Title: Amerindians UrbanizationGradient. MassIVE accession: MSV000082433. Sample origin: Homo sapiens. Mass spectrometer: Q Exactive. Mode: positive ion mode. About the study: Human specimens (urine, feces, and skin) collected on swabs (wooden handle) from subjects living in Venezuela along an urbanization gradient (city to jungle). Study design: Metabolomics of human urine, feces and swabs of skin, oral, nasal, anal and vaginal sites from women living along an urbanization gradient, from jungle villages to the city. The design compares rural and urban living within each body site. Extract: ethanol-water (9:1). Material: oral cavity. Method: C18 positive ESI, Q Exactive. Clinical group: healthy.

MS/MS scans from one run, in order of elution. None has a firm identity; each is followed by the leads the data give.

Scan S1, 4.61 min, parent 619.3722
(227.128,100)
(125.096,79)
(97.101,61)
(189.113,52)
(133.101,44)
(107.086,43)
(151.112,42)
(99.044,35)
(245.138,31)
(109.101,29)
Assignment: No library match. No formula scored well. Low-mass fragments fit 151.112 C10H15O+, 109.101 C8H13+, 107.086 C8H11+, 99.044 C5H7O2+, 97.101 C7H13+.

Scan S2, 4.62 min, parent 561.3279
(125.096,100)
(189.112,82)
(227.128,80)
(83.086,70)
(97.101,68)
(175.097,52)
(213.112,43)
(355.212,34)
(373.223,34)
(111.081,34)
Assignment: Ion formula probably C28H49O11+.
Peak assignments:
- 373.223 = C19H33O7+ loss of C9H16O4
- 355.212 = C19H31O6+
- 227.128 = C12H19O4+
- 213.112 = C11H17O4+
- 189.112 = C9H17O4+
- 175.097 = C8H15O4+
- 111.081 = C7H11O+
- 97.101 = C7H13+
- 83.086 = C6H11+

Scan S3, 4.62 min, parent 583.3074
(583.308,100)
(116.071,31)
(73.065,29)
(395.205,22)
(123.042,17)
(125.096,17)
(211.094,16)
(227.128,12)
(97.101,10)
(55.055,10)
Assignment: Ion formula C28H48NaO11+; adduct and structure open. This ion alone may not settle the call.
Peak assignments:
- 583.308 = C28H48NaO11+ precursor
- 395.205 = C19H32NaO7+ loss of C9H16O4
- 227.128 = C12H19O4+
- 211.094 = C9H16NaO4+
- 123.042 = C5H8NaO2+
- 97.101 = C7H13+
- 73.065 = C4H9O+
- 55.055 = C4H7+
